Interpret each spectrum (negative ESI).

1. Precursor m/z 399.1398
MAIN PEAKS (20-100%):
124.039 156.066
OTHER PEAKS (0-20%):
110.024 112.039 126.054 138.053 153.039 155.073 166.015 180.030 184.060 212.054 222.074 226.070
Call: Reads as magnesium adduct ion (MgC16H25NO9-). Elutes at 1.4 min. Energy setting: 30.

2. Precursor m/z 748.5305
MAIN PEAKS (20-100%):
748.531 [C43H74NO9- precursor]
OTHER PEAKS (0-20%):
89.026 [C3H5O3-] 101.023 [C4H5O3-] 113.023 [C5H5O3-] 119.033 [C4H7O4-] 161.043 179.054 [C6H11O6-] 301.205 301.221 303.230 [C20H31O2-] 550.473 [C30H64NO7-] 568.473 [C37H62NO3-] 586.488 [C37H64NO4-]
Call: A weak lead: HexCer 37:5;O3, C43H75NO9, [M-H]-. Elutes at 1.4 min. Energy setting: 30.

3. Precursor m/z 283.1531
MAIN PEAKS (20-100%):
221.157 [C14H21O2- loss of CH2O3] 239.166 [C14H23O3- loss of CO2] 247.125 265.135
OTHER PEAKS (0-20%):
61.987 72.991 [C2HO3-] 85.029 87.007 [C3H3O3-] 96.960 111.020 112.040 139.108 153.023 265.151
Call: Best ion formula, uncertain: C15H23O5-. The spectrum may be mixed. Elutes at 1.4 min. Energy setting: 30.

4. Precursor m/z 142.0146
MAIN PEAKS (20-100%):
66.000 [C3NO- loss of C2H4O3] 79.957
Call: Best ion formula, uncertain: C5H4NO4-. This scan alone may not settle the call. The spectrum may be mixed. Elutes at 1.4 min. Energy setting: 30.

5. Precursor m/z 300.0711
MAIN PEAKS (20-100%):
80.013 [C4H2NO-] 108.008 111.019
OTHER PEAKS (0-20%):
42.000 [CNO-] 59.013 61.990 71.014 96.959 97.028 [C5H5O2-] 113.026 143.034 [C6H7O4-] 152.000 161.041 198.995
Call: Best ion formula, uncertain: C12H14NO8-. Another ion of the same compound would help confirm this. Elutes at 1.4 min. Energy setting: 30.

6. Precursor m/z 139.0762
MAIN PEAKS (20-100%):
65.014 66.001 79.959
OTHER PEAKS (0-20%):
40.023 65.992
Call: Best ion formula, uncertain: C8H11O2-. Much of the strong signal is not assigned to this ion. The spectrum may be mixed. Elutes at 1.4 min. Energy setting: 30.

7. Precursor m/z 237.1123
MAIN PEAKS (20-100%):
59.013 [C2H3O2-] 65.998 97.028 [C5H5O2-] 111.022 137.060 [C8H9O2-]
OTHER PEAKS (0-20%):
41.006 81.034 [C5H5O-] 84.009 85.029 [C4H5O2-] 89.025 [C3H5O3-] 99.044 [C5H7O2-] 111.040 112.038 158.964
Call: Best ion formula, uncertain: C13H17O4-. This scan alone may not settle the call. Elutes at 1.4 min. Energy setting: 30.

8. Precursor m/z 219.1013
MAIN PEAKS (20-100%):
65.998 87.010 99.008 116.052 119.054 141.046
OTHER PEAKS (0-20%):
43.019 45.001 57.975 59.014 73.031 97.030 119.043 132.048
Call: Best ion formula, uncertain: C13H15O3-. This scan alone may not settle the call. The spectrum may be mixed. Elutes at 1.4 min. Energy setting: 30.

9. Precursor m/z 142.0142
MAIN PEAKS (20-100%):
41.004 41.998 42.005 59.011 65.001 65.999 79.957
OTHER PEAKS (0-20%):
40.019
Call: Best ion formula, uncertain: C5H4NO4-. Much of the strong signal is not assigned to this ion. Elutes at 1.5 min. Energy setting: 30.

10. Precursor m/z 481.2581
MAIN PEAKS (20-100%):
245.043 253.214
OTHER PEAKS (0-20%):
152.995 [C3H6O5P-] 248.062 253.235 284.264 481.262 [C22H42O9P- precursor]
Call: C22H42O9P-; most likely C22H43O9P as [M-H]-. No structure assigned. Likely class: Glycerophospholipids. Elutes at 1.5 min. Energy setting: 30.

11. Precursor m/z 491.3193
MAIN PEAKS (20-100%):
255.233 [C16H31O2-]
OTHER PEAKS (0-20%):
253.093 [C9H17O8-]
Call: A weak lead: MGMG 16:0, C25H48O9, [M-H]-. Elutes at 1.5 min. Energy setting: 30.

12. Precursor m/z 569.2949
MAIN PEAKS (20-100%):
253.092 [C9H17O8-] 273.184 [C18H25O2-]
OTHER PEAKS (0-20%):
161.045 229.196 [C17H25-]
Call: A weak lead: MGMG 18:5, C27H42O9, [M+CH3COO]-. Elutes at 1.5 min. Energy setting: 30.

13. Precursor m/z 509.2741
MAIN PEAKS (20-100%):
229.196 [C17H25-] 253.093 [C9H17O8-] 273.185 [C18H25O2-]
OTHER PEAKS (0-20%):
89.024 119.035 161.045 [C6H9O5-] 175.150 179.053 281.249
Call: Probably MGMG 18:5, C27H42O9, as [M-H]-. Elutes at 1.5 min. Energy setting: 30.

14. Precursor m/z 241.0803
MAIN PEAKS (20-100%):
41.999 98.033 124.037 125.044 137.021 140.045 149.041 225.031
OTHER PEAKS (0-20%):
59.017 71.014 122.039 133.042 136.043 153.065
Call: Ion formula C10H13N2O5-; adduct and structure open. This scan alone may not settle the call. Much of the strong signal is not assigned to this ion. Elutes at 1.6 min. Energy setting: 30.

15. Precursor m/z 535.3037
MAIN PEAKS (20-100%):
307.265 [C20H35O2-] 535.302 [C26H48O9P- precursor]
OTHER PEAKS (0-20%):
152.995 [C3H6O5P-] 227.034
Call: A weak lead: LPG 20:2, C26H49O9P, [M-H]-. Elutes at 1.6 min. Energy setting: 30.

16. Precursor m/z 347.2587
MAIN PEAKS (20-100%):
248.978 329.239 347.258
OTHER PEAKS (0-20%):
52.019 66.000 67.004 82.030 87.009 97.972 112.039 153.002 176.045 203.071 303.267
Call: Best ion formula, uncertain: C22H35O3-. This scan alone may not settle the call. Much of the strong signal is not assigned to this ion. Elutes at 1.6 min. Energy setting: 30.

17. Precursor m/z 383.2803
MAIN PEAKS (20-100%):
347.257 [C22H35O3- loss of 2 H2O]
OTHER PEAKS (0-20%):
365.270 [C22H37O4- loss of H2O]
Call: C22H39O5-; most likely C22H40O5 as [M-H]-. No structure assigned. Likely class: Fatty Acyls. Elutes at 1.6 min. Energy setting: 30.
Chance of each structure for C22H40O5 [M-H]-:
  CCCCC(C)CC(O)CCC1C(O)CC(=O)C1CCCCCCC(=O)O (in silico) 0.07
  CCCCC(C)(O)CC=CC1C(O)CC(=O)C1CCCCCCC(O)CO 0.03
  CCCCC(C)(C)C(O)CCC1C(O)CC(=O)C1CCCCCCC(=O)O (in silico) 0.03
  other 0.87

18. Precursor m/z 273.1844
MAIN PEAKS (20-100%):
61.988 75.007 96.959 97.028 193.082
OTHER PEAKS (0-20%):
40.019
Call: Best ion formula, uncertain: C18H25O2-. Another ion of the same compound would help confirm this. Much of the strong signal is not assigned to this ion. The spectrum may be mixed. Elutes at 1.6 min. Energy setting: 30.

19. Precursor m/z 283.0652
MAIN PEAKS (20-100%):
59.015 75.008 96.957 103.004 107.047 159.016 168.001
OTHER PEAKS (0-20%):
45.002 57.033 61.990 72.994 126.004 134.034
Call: Best ion formula, uncertain: C13H15O5S-. Another ion of the same compound would help confirm this. The spectrum may be mixed. Elutes at 1.6 min. Energy setting: 30.

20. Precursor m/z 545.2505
MAIN PEAKS (20-100%):
249.186 [C16H25O2-]
OTHER PEAKS (0-20%):
148.006 253.093 [C9H17O8-]
Call: Probably MGMG 18:5, C27H42O9, as [M+Cl]-. Another ion of the same compound would help confirm this. Elutes at 1.6 min. Energy setting: 30.

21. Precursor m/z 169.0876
MAIN PEAKS (20-100%):
79.958 125.062 [C7H9O2- loss of C2H4O]
Call: A weak lead: FA 9:2;O, C9H14O3, [M-H]-. This scan alone may not settle the call. The spectrum may be mixed. Elutes at 1.6 min. Energy setting: 30.

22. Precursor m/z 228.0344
MAIN PEAKS (20-100%):
57.037 60.976 [CHOS-] 66.000 [C3NO-] 72.975 [C2HOS-] 83.021 83.992 [C3H2NS-] 90.032 98.010 113.005 [C5H5OS-] 117.006 120.051 126.002 [C5H4NOS-] 140.016
OTHER PEAKS (0-20%):
42.002
Call: C9H10NO4S-; most likely C9H11NO4S as [M-H]-. No structure assigned. Elutes at 1.6 min. Energy setting: 30.

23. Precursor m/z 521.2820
MAIN PEAKS (20-100%):
293.247 [C19H33O2-] 521.287 [C25H46O9P- precursor]
OTHER PEAKS (0-20%):
112.046 152.997 [C3H6O5P-] 153.027 225.175 227.030 253.092 265.141 284.271 285.264 328.227 436.267 494.310
Call: C25H46O9P-; most likely C25H47O9P as [M-H]-. No structure assigned. This scan alone may not settle the call. Elutes at 1.6 min. Energy setting: 30.

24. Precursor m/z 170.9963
MAIN PEAKS (20-100%):
96.959 [HO4S- loss of C3H6O2]
OTHER PEAKS (0-20%):
59.014 [C2H3O2-] 79.958
Call: Best ion formula, uncertain: C3H7O6S-. The spectrum may be mixed. Elutes at 1.6 min. Energy setting: 30.

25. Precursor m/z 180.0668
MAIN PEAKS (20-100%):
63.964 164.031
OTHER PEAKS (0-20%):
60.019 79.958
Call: Best ion formula, uncertain: C9H10NO3-. This scan alone may not settle the call. Much of the strong signal is not assigned to this ion. The spectrum may be mixed. Elutes at 1.7 min. Energy setting: 30.

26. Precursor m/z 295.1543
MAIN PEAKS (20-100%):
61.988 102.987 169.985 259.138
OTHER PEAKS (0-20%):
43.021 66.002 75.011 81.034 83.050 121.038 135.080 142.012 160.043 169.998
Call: Best ion formula, uncertain: C16H23O5-. This scan alone may not settle the call. Much of the strong signal is not assigned to this ion. The spectrum may be mixed. Elutes at 1.7 min. Energy setting: 30.

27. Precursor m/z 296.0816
MAIN PEAKS (20-100%):
61.986 134.047 [C5H4N5-] 176.118 [C10H14N3-]
OTHER PEAKS (0-20%):
61.993 75.009 [C2H3O3-]
Call: Best ion formula, uncertain: C11H14N5O3S-. Elutes at 1.7 min. Energy setting: 30.

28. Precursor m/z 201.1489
MAIN PEAKS (20-100%):
59.015 [C2H3O2-] 141.046 153.125 155.146 [C10H19O- loss of CH2O2] 183.141 [C11H19O2- loss of H2O] 201.151 [C11H21O3- precursor]
OTHER PEAKS (0-20%):
42.000 45.001 66.001 116.050 124.004 127.115 [C8H15O- loss of C3H6O2] 130.066 144.054
Call: Best ion formula, uncertain: C11H21O3-. Elutes at 1.7 min. Energy setting: 30.

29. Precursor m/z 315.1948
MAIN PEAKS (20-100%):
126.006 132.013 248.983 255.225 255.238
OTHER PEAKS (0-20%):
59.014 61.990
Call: Ion formula C20H27O3-; adduct and structure open. This scan alone may not settle the call. Much of the strong signal is not assigned to this ion. Elutes at 1.7 min. Energy setting: 30.

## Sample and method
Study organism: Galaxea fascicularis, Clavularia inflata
Acquired on: ABI Sciex 6600 TripleTOF
Study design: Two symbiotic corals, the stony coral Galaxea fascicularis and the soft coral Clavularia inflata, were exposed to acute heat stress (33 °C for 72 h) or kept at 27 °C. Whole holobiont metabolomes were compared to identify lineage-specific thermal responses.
Treatment: heat stress (33 °C)
Time: 72 h
Material: whole coral holobiont
Method: HILIC, negative mode
Data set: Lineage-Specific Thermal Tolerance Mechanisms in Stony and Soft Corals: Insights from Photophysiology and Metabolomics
